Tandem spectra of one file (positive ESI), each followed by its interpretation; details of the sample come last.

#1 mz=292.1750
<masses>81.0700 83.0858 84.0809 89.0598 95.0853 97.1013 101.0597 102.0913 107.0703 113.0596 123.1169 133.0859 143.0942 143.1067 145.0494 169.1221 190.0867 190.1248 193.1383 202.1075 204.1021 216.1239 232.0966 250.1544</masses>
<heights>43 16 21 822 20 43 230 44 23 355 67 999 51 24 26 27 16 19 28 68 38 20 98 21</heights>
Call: Tentative composition C13H26NO6+. (p = 0.76). Observed at 3.6 min.
Annotated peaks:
  202.1075: C9H16NO4+ (loss of C4H10O2)
  133.0859: C6H13O3+
  123.1169: C9H15+
  113.0596: C6H9O2+
  102.0913: C5H12NO+
  101.0597: C5H9O2+
  97.1013: C7H13+
  89.0598: C4H9O2+
  81.0700: C6H9+

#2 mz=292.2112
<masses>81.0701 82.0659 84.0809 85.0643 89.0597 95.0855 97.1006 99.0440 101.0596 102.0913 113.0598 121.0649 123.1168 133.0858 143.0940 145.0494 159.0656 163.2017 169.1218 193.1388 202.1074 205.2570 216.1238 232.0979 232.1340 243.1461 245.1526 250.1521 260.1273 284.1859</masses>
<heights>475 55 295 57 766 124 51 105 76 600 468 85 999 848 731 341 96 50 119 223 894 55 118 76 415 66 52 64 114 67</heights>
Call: Tentative composition C14H30NO5+. Another ion of the same compound would help confirm this. (p = 0.63). Observed at 3.6 min.
Annotated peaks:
  159.0656: C7H11O4+
  145.0494: C6H9O4+
  133.0858: C6H13O3+
  123.1168: C9H15+
  121.0649: C8H9O+
  113.0598: C6H9O2+
  102.0913: C5H12NO+
  101.0596: C5H9O2+
  99.0440: C5H7O2+
  97.1006: C7H13+
  95.0855: C7H11+
  89.0597: C4H9O2+
  85.0643: C5H9O+
  84.0809: C5H10N+
  82.0659: C5H8N+
  81.0701: C6H9+

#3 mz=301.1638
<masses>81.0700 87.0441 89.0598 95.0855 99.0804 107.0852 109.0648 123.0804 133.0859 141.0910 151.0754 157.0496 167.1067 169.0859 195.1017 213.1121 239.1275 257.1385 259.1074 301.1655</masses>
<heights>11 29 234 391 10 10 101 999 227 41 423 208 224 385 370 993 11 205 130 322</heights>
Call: Tentative composition C15H25O6+. This spectrum alone may not be enough to confirm it. (p = 0.63). Observed at 3.6 min.
Annotated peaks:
  301.1655: C15H25O6+ (precursor)
  257.1385: C13H21O5+ (loss of C2H4O)
  213.1121: C11H17O4+ (loss of C4H8O2)
  195.1017: C11H15O3+
  169.0859: C9H13O3+
  167.1067: C10H15O2+
  157.0496: C7H9O4+
  151.0754: C9H11O2+
  141.0910: C8H13O2+
  133.0859: C6H13O3+
  123.0804: C8H11O+
  109.0648: C7H9O+
  95.0855: C7H11+
  89.0598: C4H9O2+

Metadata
Organism: Homo sapiens
Instrument: Q Exactive
Sample: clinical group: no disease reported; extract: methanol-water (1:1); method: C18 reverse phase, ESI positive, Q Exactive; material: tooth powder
Title: phase2 1000 teeth
Accession: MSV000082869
